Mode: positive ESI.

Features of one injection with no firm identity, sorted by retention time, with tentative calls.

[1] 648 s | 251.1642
ion 81.070: 1, ion 95.049: 2, ion 95.086: 1, ion 107.085: 1, ion 139.039: 18 "C7H7O3+ loss of C8H16", ion 145.102: 1, ion 149.042: 1, ion 163.058: 1, ion 177.073: 1, ion 177.091: 2, ion 191.089: 2, ion 195.102: 92 "C11H15O3+ loss of C4H8", ion 233.154: 2, ion 233.189: 1, ion 251.164: 100 "C15H23O3+ precursor"
Call: [M+H]+ of C15H22O3; best candidate, uncertain: 3,5-Di-Tert-Butyl-4-Hydroxybenzoic Acid, CC(C)(C)c1cc(C(=O)O)cc(C(C)(C)C)c1O. Likely class: Benzene and substituted derivatives. Estimated probability 0.57.
Chance of each structure for C15H22O3 [M+H]+: 3,5-Di-Tert-Butyl-4-Hydroxybenzoic Acid, CC(C)(C)c1cc(C(=O)O)cc(C(C)(C)C)c1O, p=0.57 | none of these, p=0.43

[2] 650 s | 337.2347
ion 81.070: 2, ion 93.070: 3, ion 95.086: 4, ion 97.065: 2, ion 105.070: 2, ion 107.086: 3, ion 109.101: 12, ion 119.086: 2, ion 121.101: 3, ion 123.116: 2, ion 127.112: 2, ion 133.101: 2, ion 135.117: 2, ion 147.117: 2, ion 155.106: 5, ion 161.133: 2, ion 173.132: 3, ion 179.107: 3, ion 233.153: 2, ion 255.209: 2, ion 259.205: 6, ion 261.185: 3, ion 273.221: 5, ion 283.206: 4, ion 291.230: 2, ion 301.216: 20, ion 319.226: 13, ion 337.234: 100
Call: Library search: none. Formula candidates: C18H34NaO4+ (score 0.19, explains 90%). Neutral losses: CH2O2 to 291.230. By mass alone: 135.117 C10H15+, 133.101 C10H13+, 123.116 C9H15+, 121.101 C9H13+, 119.086 C9H11+, 109.101 C8H13+, 107.086 C8H11+, 105.070 C8H9+, 95.086 C7H11+, 93.070 C7H9+, 81.070 C6H9+.

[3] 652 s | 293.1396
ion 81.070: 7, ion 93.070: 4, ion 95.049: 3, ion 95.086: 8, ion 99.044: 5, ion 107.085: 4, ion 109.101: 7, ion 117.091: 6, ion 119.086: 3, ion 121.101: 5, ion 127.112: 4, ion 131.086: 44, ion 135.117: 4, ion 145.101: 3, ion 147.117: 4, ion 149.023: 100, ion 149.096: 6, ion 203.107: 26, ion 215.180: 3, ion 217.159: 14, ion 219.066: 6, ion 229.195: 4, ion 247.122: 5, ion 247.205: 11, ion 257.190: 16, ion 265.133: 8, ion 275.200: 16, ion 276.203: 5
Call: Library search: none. Formula candidates: C16H21O5+ (score 0.11, explains 69%). By mass alone: 131.086 C10H11+, 121.101 C9H13+, 109.101 C8H13+, 95.086 C7H11+, 81.070 C6H9+.
